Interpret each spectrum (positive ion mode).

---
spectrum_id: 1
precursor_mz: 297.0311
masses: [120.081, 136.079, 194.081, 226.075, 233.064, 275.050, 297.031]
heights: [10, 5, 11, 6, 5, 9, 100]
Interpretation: Ion formula C13H10N2NaO3S+; adduct and structure open. This scan alone may not settle the call. RT 194 s.

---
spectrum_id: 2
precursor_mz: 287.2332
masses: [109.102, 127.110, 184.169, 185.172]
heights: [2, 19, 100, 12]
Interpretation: Fragment formulas: 184.169 C11H22NO+, 127.110 C8H15O+. [M+H]+ of C15H30N2O3, probably carboxymethyl-dimethyl-[3-(octanoylamino)propyl]azanium, CCCCCCCC(=O)NCCC[N+](C)(C)CC(=O)[O-]. RT 274 s.
Ranked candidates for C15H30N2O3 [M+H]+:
  carboxymethyl-dimethyl-[3-(octanoylamino)propyl]azanium, CCCCCCCC(=O)NCCC[N+](C)(C)CC(=O)[O-] (82%)
  something else (18%)

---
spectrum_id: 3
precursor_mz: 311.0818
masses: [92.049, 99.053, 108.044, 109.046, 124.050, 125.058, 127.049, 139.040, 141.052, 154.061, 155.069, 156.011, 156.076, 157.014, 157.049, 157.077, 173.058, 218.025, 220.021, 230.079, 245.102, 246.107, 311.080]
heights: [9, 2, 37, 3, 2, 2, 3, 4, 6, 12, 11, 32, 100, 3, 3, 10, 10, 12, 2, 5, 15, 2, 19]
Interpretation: Fragments: 156.076 C6H10N3O2+, 108.044 C6H6NO+. [M+H]+ of C12H14N4O4S, probably Sulfadimethoxine, COc1cc(NS(=O)(=O)c2ccc(N)cc2)nc(OC)n1. RT 290 s.
Ranked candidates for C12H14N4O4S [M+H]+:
  Sulfadimethoxine, COc1cc(NS(=O)(=O)c2ccc(N)cc2)nc(OC)n1 (78%)
  sulphamoprine, COc1cc(OC)nc(NS(=O)(=O)c2ccc(N)cc2)n1 (9%)
  Sulfadoxine, COc1ncnc(NS(=O)(=O)c2ccc(N)cc2)c1OC (5%)
  something else (8%)

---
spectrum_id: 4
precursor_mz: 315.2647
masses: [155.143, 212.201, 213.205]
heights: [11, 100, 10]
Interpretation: Main product ions: 212.201 C13H26NO+, 155.143 C10H19O+. Tentatively 2-[3-(decanoylamino)propyl-dimethylazaniumyl]acetate, CCCCCCCCCC(=O)NCCC[N+](C)(C)CC(=O)[O-] (C17H34N2O3, [M+H]+). RT 329 s.
Ranked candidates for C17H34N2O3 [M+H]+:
  2-[3-(decanoylamino)propyl-dimethylazaniumyl]acetate, CCCCCCCCCC(=O)NCCC[N+](C)(C)CC(=O)[O-] (54%)
  something else (46%)

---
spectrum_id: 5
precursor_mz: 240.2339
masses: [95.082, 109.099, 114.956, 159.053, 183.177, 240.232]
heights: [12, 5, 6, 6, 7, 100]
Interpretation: Best ion formula, uncertain: C15H30NO+. This scan alone may not settle the call. RT 376 s.

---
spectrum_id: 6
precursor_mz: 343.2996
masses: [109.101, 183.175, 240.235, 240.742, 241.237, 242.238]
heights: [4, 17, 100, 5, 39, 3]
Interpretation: Best ion formula, uncertain: C19H39N2O3+. Another ion of the same compound would help confirm this. Some main peaks are unassigned, so the spectrum may be mixed. RT 378 s.

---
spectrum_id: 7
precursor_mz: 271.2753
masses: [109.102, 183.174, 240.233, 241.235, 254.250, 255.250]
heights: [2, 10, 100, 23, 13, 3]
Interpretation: Peaks explained: 254.250 C16H32NO+, 240.233 C15H30NO+, 183.174 C12H23O+. Tentatively N-[3-(methylamino)propyl]dodecanamide, CCCCCCCCCCCC(=O)NCCCNC or a related isomer (C16H34N2O, [M+H]+). RT 378 s.
Ranked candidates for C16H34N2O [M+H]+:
  N-[3-(methylamino)propyl]dodecanamide, CCCCCCCCCCCC(=O)NCCCNC (65%)
  something else (35%)

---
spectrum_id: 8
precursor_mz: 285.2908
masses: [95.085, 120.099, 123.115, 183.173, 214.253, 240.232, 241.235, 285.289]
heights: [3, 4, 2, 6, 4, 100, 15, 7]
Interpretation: Main product ions: 240.232 C15H30NO+, 183.173 C12H23O+. [M+H]+ of C17H36N2O; probably N-[3-(Dimethylamino)propyl]dodecanamide, CCCCCCCCCCCC(=O)NCCCN(C)C or a near isomer. Likely class: Fatty Acyls. RT 384 s.
Ranked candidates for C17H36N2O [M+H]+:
  N-[3-(Dimethylamino)propyl]dodecanamide, CCCCCCCCCCCC(=O)NCCCN(C)C (90%)
  something else (10%)

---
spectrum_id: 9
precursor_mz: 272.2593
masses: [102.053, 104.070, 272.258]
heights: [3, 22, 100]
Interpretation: Peaks explained: 104.070 C4H10NO2+, 102.053 C4H8NO2+. Ion formula C16H34NO2+; adduct and structure open. RT 395 s.
Ranked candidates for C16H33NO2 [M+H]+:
  2-(Dodecyldimethylammonio)acetate, CCCCCCCCCCCC[N+](C)(C)CC(=O)[O-] (30%)
  something else (70%)

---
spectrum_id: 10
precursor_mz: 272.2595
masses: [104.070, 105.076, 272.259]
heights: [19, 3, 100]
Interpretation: Ion formula C16H34NO2+; adduct and structure open. RT 396 s.
Ranked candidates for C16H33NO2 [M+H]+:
  2-(Dodecyldimethylammonio)acetate, CCCCCCCCCCCC[N+](C)(C)CC(=O)[O-] (30%)
  something else (70%)

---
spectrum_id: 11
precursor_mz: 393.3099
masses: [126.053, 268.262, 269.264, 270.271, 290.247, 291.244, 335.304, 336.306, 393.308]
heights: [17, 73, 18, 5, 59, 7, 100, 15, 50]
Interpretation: Fragments: 268.262 C17H34NO+, 126.053 C4H9NNaO2+. Tentatively Myristamidopropyl betaine, CCCCCCCCCCCCCC(=O)NCCC[N+](C)(C)CC(=O)[O-] or a related isomer (C21H42N2O3, [M+Na]+). RT 423 s.
Ranked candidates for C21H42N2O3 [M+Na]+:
  Myristamidopropyl betaine, CCCCCCCCCCCCCC(=O)NCCC[N+](C)(C)CC(=O)[O-] (51%)
  something else (49%)

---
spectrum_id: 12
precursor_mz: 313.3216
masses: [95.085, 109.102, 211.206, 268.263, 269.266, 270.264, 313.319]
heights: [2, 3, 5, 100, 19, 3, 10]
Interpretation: Assigned ions: 268.263 C17H34NO+, 211.206 C14H27O+. [M+H]+ of C19H40N2O; probably N-[3-(dimethylamino)propyl]tetradecanamide, CCCCCCCCCCCCCC(=O)NCCCN(C)C or a near isomer. Likely class: Fatty Acyls. RT 430 s.
Ranked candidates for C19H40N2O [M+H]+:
  N-[3-(dimethylamino)propyl]tetradecanamide, CCCCCCCCCCCCCC(=O)NCCCN(C)C (81%)
  something else (19%)

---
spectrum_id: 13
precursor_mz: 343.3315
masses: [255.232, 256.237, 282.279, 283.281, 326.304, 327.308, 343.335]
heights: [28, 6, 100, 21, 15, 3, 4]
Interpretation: Fragments: 282.279 C18H36NO+, 255.232 C16H31O2+. C20H43N2O2+; most likely C20H42N2O2 as [M+H]+. No structure assigned. RT 458 s.
Ranked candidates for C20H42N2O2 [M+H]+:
  N-[2-(2-hydroxyethylamino)ethyl]hexadecanamide, CCCCCCCCCCCCCCCC(=O)NCCNCCO (30%)
  CCCCCCCCCCCCCCCC(=O)N(CCN)CCO (in silico) (9%)
  something else (61%)

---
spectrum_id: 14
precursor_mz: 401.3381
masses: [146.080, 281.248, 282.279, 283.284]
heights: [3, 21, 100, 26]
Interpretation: Main product ions: 282.279 C18H36NO+, 281.248 C18H33O2+. Tentatively CCCCCCCCCCCCCCCC(=O)NCCN(CCO)CC(=O)O or a related isomer (C22H44N2O4, [M+H]+). RT 461 s.
Ranked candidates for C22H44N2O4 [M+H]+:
  CCCCCCCCCCCCCCCC(=O)NCCN(CCO)CC(=O)O (62%)
  something else (38%)

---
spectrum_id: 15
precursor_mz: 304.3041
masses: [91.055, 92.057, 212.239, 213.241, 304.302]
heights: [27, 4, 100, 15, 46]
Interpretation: Best ion formula, uncertain: C21H38N+. RT 462 s.

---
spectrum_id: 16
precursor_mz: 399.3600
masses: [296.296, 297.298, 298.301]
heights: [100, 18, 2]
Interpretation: [M+H]+ of C23H46N2O3; probably pendecamaine, CCCCCCCCCCCCCCCC(=O)NCCC[N+](C)(C)CC(=O)[O-] or a near isomer. Likely class: Carboxylic acids and derivatives. RT 470 s.
Ranked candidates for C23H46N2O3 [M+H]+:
  pendecamaine, CCCCCCCCCCCCCCCC(=O)NCCC[N+](C)(C)CC(=O)[O-] (80%)
  something else (20%)

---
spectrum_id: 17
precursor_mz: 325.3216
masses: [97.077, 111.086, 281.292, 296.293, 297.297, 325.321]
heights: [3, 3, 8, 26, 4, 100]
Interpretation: Assigned ions: 296.293 C19H38NO+, 281.292 C18H37N2+, 97.077 C5H9N2+. C20H41N2O+; most likely C20H40N2O as [M+H]+. No structure assigned. RT 473 s.
Ranked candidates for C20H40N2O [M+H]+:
  2-(2-pentadecyl-4,5-dihydroimidazol-1-yl)ethanol, CCCCCCCCCCCCCCCC1=NCCN1CCO (44%)
  something else (56%)

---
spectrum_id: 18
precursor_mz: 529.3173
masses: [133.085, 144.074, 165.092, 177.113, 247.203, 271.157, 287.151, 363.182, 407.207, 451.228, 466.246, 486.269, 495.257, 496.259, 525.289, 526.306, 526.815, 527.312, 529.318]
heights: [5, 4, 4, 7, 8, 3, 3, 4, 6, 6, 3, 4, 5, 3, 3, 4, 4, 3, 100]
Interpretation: Best ion formula, uncertain: C29H46NaO7+. Another ion of the same compound would help confirm this. RT 497 s.

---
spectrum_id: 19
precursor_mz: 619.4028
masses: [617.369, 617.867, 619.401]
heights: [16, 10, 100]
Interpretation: Ion formula C30H60NaO11+; adduct and structure open. Another ion of the same compound would help confirm this. RT 500 s.

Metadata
Study organism: Homo sapiens
MS platform: maXis
Sample: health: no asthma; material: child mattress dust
Title: Mattress Dust
Keywords: asthma
